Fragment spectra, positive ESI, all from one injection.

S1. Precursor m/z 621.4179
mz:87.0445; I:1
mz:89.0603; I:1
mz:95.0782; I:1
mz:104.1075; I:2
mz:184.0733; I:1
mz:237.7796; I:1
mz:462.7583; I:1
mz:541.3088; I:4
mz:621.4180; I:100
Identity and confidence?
Ion formula C30H62NaO11+; adduct and structure open. This ion alone may not settle the call. Eluted at 24.8 min.

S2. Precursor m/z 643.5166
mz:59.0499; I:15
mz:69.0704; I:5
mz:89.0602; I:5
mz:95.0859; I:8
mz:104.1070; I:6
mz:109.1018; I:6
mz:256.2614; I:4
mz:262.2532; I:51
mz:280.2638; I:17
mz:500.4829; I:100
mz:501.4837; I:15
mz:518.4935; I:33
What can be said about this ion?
[M+H]+ of C36H71N2O5P; a weak lead is CCCCCCCCCC=CCCC=CC(O)C(COP(=O)(O)CCN)NC(=O)CCCCCCCCCCCCCCC or something close to it. Likely class: Sphingolipids. Confidence 0.52. Eluted at 24.8 min.
Peak assignments: 59.0499 C3H7O+; 69.0704 C5H9+; 95.0859 C7H11+; 104.1070 C5H14NO+; 109.1018 C8H13+; 262.2532 C18H32N+; 280.2638 C18H34NO+; 500.4829 C34H62NO+ (C2H10NO4P lost); 518.4935 C34H64NO2+ (C2H8NO3P lost)
Possible structures for C36H71N2O5P [M+H]+ (probability): CCCCCCCCCC=CCCC=CC(O)C(COP(=O)(O)CCN)NC(=O)CCCCCCCCCCCCCCC 0.37; other 0.63

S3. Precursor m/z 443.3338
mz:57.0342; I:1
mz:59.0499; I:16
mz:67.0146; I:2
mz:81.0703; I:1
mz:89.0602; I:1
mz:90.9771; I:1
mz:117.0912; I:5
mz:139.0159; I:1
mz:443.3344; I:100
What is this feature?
Best ion formula, uncertain: C23H48NaO6+. Confidence 0.52. Eluted at 24.9 min.
Peak assignments: 57.0342 C3H5O+; 59.0499 C3H7O+; 81.0703 C6H9+; 117.0912 C6H13O2+; 443.3344 precursor
Possible structures for C23H48O6 [M+Na]+ (probability): CCCCCCCCOC(C)COC(C)COC(C)COC(C)COC(C)CO 0.09; CCCCCCCCOCC(C)OCC(C)OCC(C)OCC(C)OCC(C)O (in silico) 0.07; CCCCOCC(C)OCC(C)OCC(C)OCC(C)OCC(C)OCCCC 0.04; other 0.80

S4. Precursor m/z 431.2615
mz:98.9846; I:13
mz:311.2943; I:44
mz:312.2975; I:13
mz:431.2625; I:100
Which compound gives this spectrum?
Best ion formula, uncertain: C20H40NaO8+. This ion alone may not settle the call. Eluted at 24.9 min.

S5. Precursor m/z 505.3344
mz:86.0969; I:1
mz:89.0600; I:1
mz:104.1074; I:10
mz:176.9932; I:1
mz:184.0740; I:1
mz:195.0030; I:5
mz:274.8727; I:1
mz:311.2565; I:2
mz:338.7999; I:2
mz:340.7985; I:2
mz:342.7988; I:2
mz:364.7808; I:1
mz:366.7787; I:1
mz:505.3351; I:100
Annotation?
By mass alone: 104.1074 C5H14NO+, 89.0600 C4H9O2+, 86.0969 C5H12N+. Possible markers: 104.1074 (choline). Eluted at 24.9 min.

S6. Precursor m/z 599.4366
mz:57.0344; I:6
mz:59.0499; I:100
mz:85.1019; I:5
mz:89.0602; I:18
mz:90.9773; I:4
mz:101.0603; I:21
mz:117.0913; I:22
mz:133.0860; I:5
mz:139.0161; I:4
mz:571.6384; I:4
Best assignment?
[M+H]+ of C30H62O11; a weak lead is CC(O)COC(C)COC(C)COC(C)COC(C)COCC(C)OCC(C)OCC(C)OCC(C)OCC(C)O or something close to it. Confidence 0.52. Eluted at 24.9 min.
Peak assignments: 57.0344 C3H5O+; 59.0499 C3H7O+; 85.1019 C6H13+; 89.0602 C4H9O2+; 101.0603 C5H9O2+; 117.0913 C6H13O2+; 133.0860 C6H13O3+
Possible structures for C30H62O11 [M+H]+ (probability): PPG (10), CC(O)COC(C)COC(C)COC(C)COC(C)COC(C)COC(C)COC(C)COC(C)COC(C)CO 0.30; CC(O)COC(C)COC(C)COC(C)COC(C)COCC(C)OCC(C)OCC(C)OCC(C)OCC(C)O 0.13; other 0.57

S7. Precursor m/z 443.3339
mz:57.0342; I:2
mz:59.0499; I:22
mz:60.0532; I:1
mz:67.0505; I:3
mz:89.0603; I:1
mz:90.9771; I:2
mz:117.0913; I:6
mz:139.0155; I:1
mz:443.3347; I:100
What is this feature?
Best ion formula, uncertain: C23H48NaO6+. Confidence 0.52. Eluted at 24.9 min.
Peak assignments: 57.0342 C3H5O+; 59.0499 C3H7O+; 117.0913 C6H13O2+; 443.3347 precursor
Possible structures for C23H48O6 [M+Na]+ (probability): CCCCCCCCOC(C)COC(C)COC(C)COC(C)COC(C)CO 0.09; CCCCCCCCOCC(C)OCC(C)OCC(C)OCC(C)OCC(C)O (in silico) 0.07; CCCCOCC(C)OCC(C)OCC(C)OCC(C)OCC(C)OCCCC 0.04; other 0.80

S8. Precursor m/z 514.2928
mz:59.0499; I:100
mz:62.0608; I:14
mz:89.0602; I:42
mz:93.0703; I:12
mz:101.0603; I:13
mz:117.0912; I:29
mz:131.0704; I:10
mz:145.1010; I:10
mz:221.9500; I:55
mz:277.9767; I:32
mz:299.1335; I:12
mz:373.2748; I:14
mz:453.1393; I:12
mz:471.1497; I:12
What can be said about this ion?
Precursor loses C2H8NO4P to 373.2748. By mass alone: 145.1010 C11H13+, 131.0704 C6H11O3+, 117.0912 C6H13O2+, 101.0603 C5H9O2+, 93.0703 C7H9+, 89.0602 C4H9O2+, 62.0608 C2H8NO+. Possible markers: 89.0602 (polyethylene glycol unit). Eluted at 24.9 min.

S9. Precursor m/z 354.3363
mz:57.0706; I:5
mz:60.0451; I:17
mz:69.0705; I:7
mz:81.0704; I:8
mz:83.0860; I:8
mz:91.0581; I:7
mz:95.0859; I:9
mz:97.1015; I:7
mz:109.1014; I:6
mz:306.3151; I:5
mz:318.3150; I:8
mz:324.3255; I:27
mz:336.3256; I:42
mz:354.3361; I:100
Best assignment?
Ion formula C22H44NO2+; adduct and structure open. Eluted at 25.0 min.

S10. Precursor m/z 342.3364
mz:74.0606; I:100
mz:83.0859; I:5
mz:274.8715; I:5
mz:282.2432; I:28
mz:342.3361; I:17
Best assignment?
Ion C21H44NO2+, likely [M+H]+ of C21H43NO2; structure open. Confidence 0.85. Eluted at 25.0 min.
Peak assignments: 74.0606 C3H8NO+; 83.0859 C6H11+; 342.3361 precursor

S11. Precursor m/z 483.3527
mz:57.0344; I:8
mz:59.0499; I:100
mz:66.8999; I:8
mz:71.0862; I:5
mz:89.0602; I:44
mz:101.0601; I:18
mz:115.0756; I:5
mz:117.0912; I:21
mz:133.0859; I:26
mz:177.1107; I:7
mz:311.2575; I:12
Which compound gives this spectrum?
[M+H]+ of C24H50O9; probably PPG (8), CC(O)COC(C)COC(C)COC(C)COC(C)COC(C)COC(C)COC(C)CO or a near isomer. Likely class: Organooxygen compounds. Confidence 0.90. Eluted at 25.0 min.
Peak assignments: 57.0344 C3H5O+; 59.0499 C3H7O+; 71.0862 C5H11+; 89.0602 C4H9O2+; 101.0601 C5H9O2+; 115.0756 C6H11O2+; 117.0912 C6H13O2+; 133.0859 C6H13O3+
Possible structures for C24H50O9 [M+H]+ (probability): PPG (8), CC(O)COC(C)COC(C)COC(C)COC(C)COC(C)COC(C)COC(C)CO 0.25; CC(O)COC(C)COC(C)COC(C)COCC(C)OCC(C)OCC(C)OCC(C)O 0.12; other 0.63

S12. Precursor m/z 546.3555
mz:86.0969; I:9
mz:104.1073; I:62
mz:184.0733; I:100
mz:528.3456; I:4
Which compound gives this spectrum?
Likely the lipid LPC 20:3 (C28H52NO7P, [M+H]+). Confidence 0.72. Eluted at 25.0 min.
Peak assignments: 86.0969 C5H12N+; 104.1073 C5H14NO+; 184.0733 C5H15NO4P+; 528.3456 C28H51NO6P+ (H2O lost)

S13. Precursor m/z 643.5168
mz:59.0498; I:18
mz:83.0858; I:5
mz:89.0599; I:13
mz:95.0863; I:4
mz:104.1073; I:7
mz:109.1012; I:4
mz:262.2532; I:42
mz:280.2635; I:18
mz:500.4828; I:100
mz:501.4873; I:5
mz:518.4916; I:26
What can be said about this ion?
[M+H]+ of C36H71N2O5P; a weak lead is CCCCCCCCCC=CCCC=CC(O)C(COP(=O)(O)CCN)NC(=O)CCCCCCCCCCCCCCC or something close to it. Confidence 0.52. Eluted at 25.0 min.
Peak assignments: 59.0498 C3H7O+; 83.0858 C6H11+; 95.0863 C7H11+; 104.1073 C5H14NO+; 109.1012 C8H13+; 262.2532 C18H32N+; 280.2635 C18H34NO+; 500.4828 C34H62NO+ (C2H10NO4P lost)
Possible structures for C36H71N2O5P [M+H]+ (probability): CCCCCCCCCC=CCCC=CC(O)C(COP(=O)(O)CCN)NC(=O)CCCCCCCCCCCCCCC 0.37; other 0.63

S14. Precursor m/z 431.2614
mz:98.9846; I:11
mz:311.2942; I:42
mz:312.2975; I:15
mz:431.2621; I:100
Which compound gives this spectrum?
Ion formula C20H40NaO8+; adduct and structure open. This ion alone may not settle the call. Eluted at 25.0 min.

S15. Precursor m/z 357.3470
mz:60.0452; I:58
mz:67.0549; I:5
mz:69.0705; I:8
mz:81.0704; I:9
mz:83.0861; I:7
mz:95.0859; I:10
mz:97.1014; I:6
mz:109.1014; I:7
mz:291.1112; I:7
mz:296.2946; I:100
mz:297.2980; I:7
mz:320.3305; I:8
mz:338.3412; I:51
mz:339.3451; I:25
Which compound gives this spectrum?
By mass alone: 109.1014 C8H13+, 97.1014 C7H13+, 95.0859 C7H11+, 83.0861 C6H11+, 81.0704 C6H9+, 69.0705 C5H9+, 67.0549 C5H7+. Eluted at 25.0 min.

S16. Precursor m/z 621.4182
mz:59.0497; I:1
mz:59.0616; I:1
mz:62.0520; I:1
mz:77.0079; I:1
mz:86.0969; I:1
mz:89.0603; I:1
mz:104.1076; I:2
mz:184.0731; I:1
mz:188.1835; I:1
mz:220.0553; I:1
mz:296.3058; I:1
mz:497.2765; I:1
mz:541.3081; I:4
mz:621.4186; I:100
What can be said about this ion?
By mass alone: 104.1076 C5H14NO+, 89.0603 C4H9O2+, 86.0969 C5H12N+, 59.0497 C3H7O+. Possible markers: 104.1076 (choline), 89.0603 (polyethylene glycol unit). Eluted at 25.0 min.

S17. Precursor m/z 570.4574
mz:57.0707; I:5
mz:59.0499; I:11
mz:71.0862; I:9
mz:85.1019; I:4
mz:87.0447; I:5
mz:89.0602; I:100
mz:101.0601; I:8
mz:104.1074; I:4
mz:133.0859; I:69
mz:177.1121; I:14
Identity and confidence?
Best ion formula, uncertain: C29H64NO9+. Confidence 0.66. Eluted at 25.0 min.
Peak assignments: 57.0707 C4H9+; 59.0499 C3H7O+; 71.0862 C5H11+; 85.1019 C6H13+; 87.0447 C4H7O2+; 89.0602 C4H9O2+; 101.0601 C5H9O2+; 133.0859 C6H13O3+; 177.1121 C8H17O4+
Possible structures for C29H60O9 [M+NH4]+ (probability): CCCCCCCCCCCCCOCCOCCOCCOCCOCCOCCOCCOCCO 0.13; CCCCCCCCCCCCOCC(C)OCCOCCOCCOCCOCCOCCOCCO 0.04; other 0.83

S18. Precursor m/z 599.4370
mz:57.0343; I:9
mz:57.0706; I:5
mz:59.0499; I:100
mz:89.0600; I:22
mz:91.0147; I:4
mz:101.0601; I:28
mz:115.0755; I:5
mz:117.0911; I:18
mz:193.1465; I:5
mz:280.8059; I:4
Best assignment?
[M+H]+ of C30H62O11; a weak lead is CC(O)COC(C)COC(C)COC(C)COC(C)COCC(C)OCC(C)OCC(C)OCC(C)OCC(C)O or something close to it. Likely class: Organooxygen compounds. Confidence 0.52. Eluted at 25.0 min.
Peak assignments: 57.0343 C3H5O+; 57.0706 C4H9+; 59.0499 C3H7O+; 89.0600 C4H9O2+; 101.0601 C5H9O2+; 115.0755 C6H11O2+; 117.0911 C6H13O2+
Possible structures for C30H62O11 [M+H]+ (probability): PPG (10), CC(O)COC(C)COC(C)COC(C)COC(C)COC(C)COC(C)COC(C)COC(C)COC(C)CO 0.30; CC(O)COC(C)COC(C)COC(C)COC(C)COCC(C)OCC(C)OCC(C)OCC(C)OCC(C)O 0.13; other 0.57

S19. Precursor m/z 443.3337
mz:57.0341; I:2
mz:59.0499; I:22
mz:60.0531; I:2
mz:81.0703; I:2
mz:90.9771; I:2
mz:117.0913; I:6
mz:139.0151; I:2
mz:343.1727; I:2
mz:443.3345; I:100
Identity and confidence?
Best ion formula, uncertain: C23H48NaO6+. Confidence 0.52. Eluted at 25.0 min.
Peak assignments: 57.0341 C3H5O+; 59.0499 C3H7O+; 81.0703 C6H9+; 117.0913 C6H13O2+; 443.3345 precursor
Possible structures for C23H48O6 [M+Na]+ (probability): CCCCCCCCOC(C)COC(C)COC(C)COC(C)COC(C)CO 0.09; CCCCCCCCOCC(C)OCC(C)OCC(C)OCC(C)OCC(C)O (in silico) 0.07; CCCCOCC(C)OCC(C)OCC(C)OCC(C)OCC(C)OCCCC 0.04; other 0.80

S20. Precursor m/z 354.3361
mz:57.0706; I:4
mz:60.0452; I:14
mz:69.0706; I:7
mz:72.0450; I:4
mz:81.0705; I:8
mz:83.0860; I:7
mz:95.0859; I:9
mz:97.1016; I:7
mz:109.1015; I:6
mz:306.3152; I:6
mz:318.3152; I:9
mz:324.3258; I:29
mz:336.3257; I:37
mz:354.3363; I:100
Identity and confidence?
Ion C22H44NO2+, likely [M+H]+ of C22H43NO2; structure open. Confidence 0.84. Eluted at 25.0 min.
Peak assignments: 57.0706 C4H9+; 60.0452 C2H6NO+; 69.0706 C5H9+; 72.0450 C3H6NO+; 81.0705 C6H9+; 83.0860 C6H11+; 95.0859 C7H11+; 97.1016 C7H13+; 109.1015 C8H13+; 318.3152 C22H40N+ (2 H2O lost); 324.3258 C21H42NO+ (CH2O lost); 354.3363 precursor
Possible structures for C22H43NO2 [M+H]+ (probability): CCCCCCCCC=CCCCCCCCCCC(=O)C(N)CO (in silico) 0.12; other 0.88

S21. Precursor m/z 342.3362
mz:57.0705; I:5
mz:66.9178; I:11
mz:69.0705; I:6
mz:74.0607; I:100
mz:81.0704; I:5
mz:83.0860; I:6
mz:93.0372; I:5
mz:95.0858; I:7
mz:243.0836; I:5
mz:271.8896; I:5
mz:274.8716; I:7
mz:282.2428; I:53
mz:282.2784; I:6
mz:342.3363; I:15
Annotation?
Ion C21H44NO2+, likely [M+H]+ of C21H43NO2; structure open. Confidence 0.84. Eluted at 25.1 min.
Peak assignments: 57.0705 C4H9+; 69.0705 C5H9+; 74.0607 C3H8NO+; 81.0704 C6H9+; 83.0860 C6H11+; 95.0858 C7H11+; 342.3363 precursor

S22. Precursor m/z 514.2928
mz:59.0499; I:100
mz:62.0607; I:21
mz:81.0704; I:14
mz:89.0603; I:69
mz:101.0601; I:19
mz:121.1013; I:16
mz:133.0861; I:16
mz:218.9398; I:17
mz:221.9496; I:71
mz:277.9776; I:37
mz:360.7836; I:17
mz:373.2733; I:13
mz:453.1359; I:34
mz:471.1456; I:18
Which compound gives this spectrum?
By mass alone: 133.0861 C6H13O3+, 121.1013 C9H13+, 101.0601 C5H9O2+, 89.0603 C4H9O2+, 81.0704 C6H9+, 62.0607 C2H8NO+. Possible markers: 133.0861 (polyethylene glycol unit), 89.0603 (polyethylene glycol unit). Eluted at 25.1 min.

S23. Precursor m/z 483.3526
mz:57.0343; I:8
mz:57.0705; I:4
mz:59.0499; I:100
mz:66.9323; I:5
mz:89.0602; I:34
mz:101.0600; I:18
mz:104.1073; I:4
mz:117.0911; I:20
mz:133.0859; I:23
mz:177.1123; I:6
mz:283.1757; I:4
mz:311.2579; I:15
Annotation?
[M+H]+ of C24H50O9; probably PPG (8), CC(O)COC(C)COC(C)COC(C)COC(C)COC(C)COC(C)COC(C)CO or a near isomer. Likely class: Organooxygen compounds. Confidence 0.90. Eluted at 25.1 min.
Peak assignments: 57.0343 C3H5O+; 57.0705 C4H9+; 59.0499 C3H7O+; 89.0602 C4H9O2+; 101.0600 C5H9O2+; 117.0911 C6H13O2+; 133.0859 C6H13O3+; 177.1123 C8H17O4+; 283.1757 C12H27O7+
Possible structures for C24H50O9 [M+H]+ (probability): PPG (8), CC(O)COC(C)COC(C)COC(C)COC(C)COC(C)COC(C)COC(C)CO 0.25; CC(O)COC(C)COC(C)COC(C)COCC(C)OCC(C)OCC(C)OCC(C)O 0.12; other 0.63

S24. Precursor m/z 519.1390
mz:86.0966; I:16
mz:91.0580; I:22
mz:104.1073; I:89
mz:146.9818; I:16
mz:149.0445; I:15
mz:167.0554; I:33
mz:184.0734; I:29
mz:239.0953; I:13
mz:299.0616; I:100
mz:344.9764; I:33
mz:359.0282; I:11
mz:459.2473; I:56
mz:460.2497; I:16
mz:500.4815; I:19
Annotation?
Likely siloxane background ion. This scan alone may not settle the call. Confidence 0.93. Eluted at 25.1 min.

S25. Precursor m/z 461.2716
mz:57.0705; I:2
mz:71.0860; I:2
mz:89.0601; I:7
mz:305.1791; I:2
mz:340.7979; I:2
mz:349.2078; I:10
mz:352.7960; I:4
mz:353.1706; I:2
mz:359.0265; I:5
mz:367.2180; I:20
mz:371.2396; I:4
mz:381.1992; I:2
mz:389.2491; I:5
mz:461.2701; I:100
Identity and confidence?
By mass alone: 89.0601 C4H9O2+, 71.0860 C5H11+, 57.0705 C4H9+. Possible markers: 89.0601 (polyethylene glycol unit). Eluted at 25.1 min.

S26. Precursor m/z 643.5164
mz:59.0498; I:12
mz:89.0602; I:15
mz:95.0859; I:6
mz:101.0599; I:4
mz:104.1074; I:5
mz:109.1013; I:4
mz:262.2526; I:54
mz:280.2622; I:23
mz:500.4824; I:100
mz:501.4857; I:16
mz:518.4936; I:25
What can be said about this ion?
[M+H]+ of C36H71N2O5P; a weak lead is CCCCCCCCCC=CCCC=CC(O)C(COP(=O)(O)CCN)NC(=O)CCCCCCCCCCCCCCC or something close to it. Likely class: Sphingolipids. Confidence 0.52. Eluted at 25.1 min.
Peak assignments: 59.0498 C3H7O+; 95.0859 C7H11+; 101.0599 C5H9O2+; 104.1074 C5H14NO+; 109.1013 C8H13+; 500.4824 C34H62NO+ (C2H10NO4P lost); 518.4936 C34H64NO2+ (C2H8NO3P lost)
Possible structures for C36H71N2O5P [M+H]+ (probability): CCCCCCCCCC=CCCC=CC(O)C(COP(=O)(O)CCN)NC(=O)CCCCCCCCCCCCCCC 0.37; other 0.63

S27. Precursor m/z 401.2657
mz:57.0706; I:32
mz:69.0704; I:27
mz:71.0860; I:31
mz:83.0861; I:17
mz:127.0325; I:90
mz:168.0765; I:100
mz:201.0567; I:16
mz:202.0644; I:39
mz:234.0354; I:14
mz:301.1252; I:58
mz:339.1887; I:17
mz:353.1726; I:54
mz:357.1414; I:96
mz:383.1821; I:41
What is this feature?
Ion formula C23H38NaO4+; adduct and structure open. This ion alone may not settle the call. Eluted at 25.1 min.

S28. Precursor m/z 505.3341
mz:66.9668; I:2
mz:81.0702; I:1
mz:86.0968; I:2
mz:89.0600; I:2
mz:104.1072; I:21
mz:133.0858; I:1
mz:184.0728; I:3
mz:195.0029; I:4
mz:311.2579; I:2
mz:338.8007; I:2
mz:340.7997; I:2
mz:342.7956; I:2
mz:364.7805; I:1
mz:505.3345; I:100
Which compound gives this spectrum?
By mass alone: 104.1072 C5H14NO+, 89.0600 C4H9O2+, 86.0968 C5H12N+. Possible markers: 104.1072 (choline). Eluted at 25.1 min.

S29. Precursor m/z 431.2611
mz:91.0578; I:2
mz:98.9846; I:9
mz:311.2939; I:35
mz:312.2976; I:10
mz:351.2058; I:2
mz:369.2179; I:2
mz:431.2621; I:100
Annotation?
Ion formula C20H40NaO8+; adduct and structure open. This ion alone may not settle the call. Eluted at 25.1 min.

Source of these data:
Species: Bathymodiolus childressi
Mass spectrometer: Q Exactive
Preparation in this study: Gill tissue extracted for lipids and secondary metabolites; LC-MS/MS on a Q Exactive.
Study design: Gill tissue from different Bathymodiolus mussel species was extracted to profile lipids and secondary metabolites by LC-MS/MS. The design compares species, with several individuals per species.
Sample: material: gill tissue
Project: Bathymodiolus comp
